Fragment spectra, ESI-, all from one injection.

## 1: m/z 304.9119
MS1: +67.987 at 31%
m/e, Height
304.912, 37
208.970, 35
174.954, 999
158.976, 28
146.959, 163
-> Reads as inorganic or metal-containing ion. This scan alone may not settle the call. Confidence 0.78. Eluted at 116 s. CE 25.

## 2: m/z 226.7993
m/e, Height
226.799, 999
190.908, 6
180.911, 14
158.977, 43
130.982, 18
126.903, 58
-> Reads as inorganic or metal-containing ion. Confidence 0.80. Eluted at 113 s. CE 25.

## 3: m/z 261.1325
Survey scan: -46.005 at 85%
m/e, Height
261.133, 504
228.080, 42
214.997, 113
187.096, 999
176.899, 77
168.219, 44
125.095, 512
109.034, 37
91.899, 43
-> Ion formula probably C12H21O6-. Confidence 0.51. Eluted at 111 s. CE 25.
Fragment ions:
  125.095: C8H13O- (C4H8O5 lost)
  187.096: C9H15O4- (C3H6O2 lost)
  261.133: C12H21O6- precursor

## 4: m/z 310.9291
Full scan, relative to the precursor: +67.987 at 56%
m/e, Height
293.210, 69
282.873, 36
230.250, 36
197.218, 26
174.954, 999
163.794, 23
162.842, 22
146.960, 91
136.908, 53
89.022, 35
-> Reads as inorganic or metal-containing ion. Confidence 0.80. Eluted at 112 s. CE 25.

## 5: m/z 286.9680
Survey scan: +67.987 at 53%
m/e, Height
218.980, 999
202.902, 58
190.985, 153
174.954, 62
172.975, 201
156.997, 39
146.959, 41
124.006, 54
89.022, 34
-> Reads as inorganic or metal-containing ion. Confidence 0.80. Eluted at 112 s. CE 25.

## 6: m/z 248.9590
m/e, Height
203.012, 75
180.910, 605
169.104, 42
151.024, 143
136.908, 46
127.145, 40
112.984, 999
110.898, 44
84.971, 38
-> The ion is C10H2O6P-. May be an in-source fragment. The spectrum may be mixed. Eluted at 114 s. CE 25.

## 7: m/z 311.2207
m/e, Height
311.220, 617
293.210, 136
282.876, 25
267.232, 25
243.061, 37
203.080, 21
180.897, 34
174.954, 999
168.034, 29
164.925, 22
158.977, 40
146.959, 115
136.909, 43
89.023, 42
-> Ion formula probably C18H31O4-. Much of the strong signal is not assigned to this ion. The spectrum may be mixed. Eluted at 113 s. CE 25.

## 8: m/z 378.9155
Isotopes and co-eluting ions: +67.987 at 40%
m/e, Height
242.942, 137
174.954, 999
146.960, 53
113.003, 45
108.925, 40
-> Reads as inorganic or metal-containing ion. Confidence 0.80. Eluted at 117 s. CE 25.

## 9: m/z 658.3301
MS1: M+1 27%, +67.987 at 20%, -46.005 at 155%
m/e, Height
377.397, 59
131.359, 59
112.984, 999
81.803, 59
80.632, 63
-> Ion formula probably C30H54NNaO11P-. This ion alone may not settle the call. Much of the strong signal is not assigned to this ion. Eluted at 111 s. CE 25.

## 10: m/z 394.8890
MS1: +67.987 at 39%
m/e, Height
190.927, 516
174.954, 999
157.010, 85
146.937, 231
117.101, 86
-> Likely copper adduct ion: CuC6H3N3O12Na-. Confidence 0.63. Eluted at 114 s. CE 25.

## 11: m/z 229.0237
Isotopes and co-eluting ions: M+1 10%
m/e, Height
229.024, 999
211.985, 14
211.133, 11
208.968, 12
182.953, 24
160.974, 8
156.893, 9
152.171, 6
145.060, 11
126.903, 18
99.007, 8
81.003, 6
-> Reads as inorganic or metal-containing ion. Confidence 0.80. Eluted at 113 s. CE 25.

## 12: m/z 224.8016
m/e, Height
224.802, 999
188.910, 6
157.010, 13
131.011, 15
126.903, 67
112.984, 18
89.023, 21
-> Reads as inorganic or metal-containing ion. This scan alone may not settle the call. Confidence 0.78. Eluted at 112 s. CE 25.

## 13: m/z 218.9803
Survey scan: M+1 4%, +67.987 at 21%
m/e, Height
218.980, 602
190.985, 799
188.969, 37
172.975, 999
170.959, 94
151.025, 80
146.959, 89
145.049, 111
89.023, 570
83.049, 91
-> Reads as inorganic or metal-containing ion. Confidence 0.80. Eluted at 110 s. CE 25.

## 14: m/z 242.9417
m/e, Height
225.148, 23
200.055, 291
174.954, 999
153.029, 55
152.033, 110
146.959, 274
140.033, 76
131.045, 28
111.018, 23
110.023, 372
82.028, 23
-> Reads as inorganic or metal-containing ion. Confidence 0.80. The spectrum may be mixed. Eluted at 114 s. CE 25.

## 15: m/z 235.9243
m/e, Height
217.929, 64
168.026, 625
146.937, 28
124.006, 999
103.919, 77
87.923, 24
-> Reads as inorganic or metal-containing ion. This scan alone may not settle the call. Confidence 0.78. The spectrum may be mixed. Eluted at 110 s. CE 25.

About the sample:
Organism or sample type: Mus musculus
Instrument: Thermo Q Exactive Plus Orbitrap
Sample: method: negative mode, reversed phase C18; time: 16 weeks; genotype: LBP overexpression knock-in (LBP KI/KI); treatment: high-fat diet; material: liver; chromatography: Reversed phase; ACQUITY UPLC CSH C18 (100 x 2.1mm,1.7um)
Title: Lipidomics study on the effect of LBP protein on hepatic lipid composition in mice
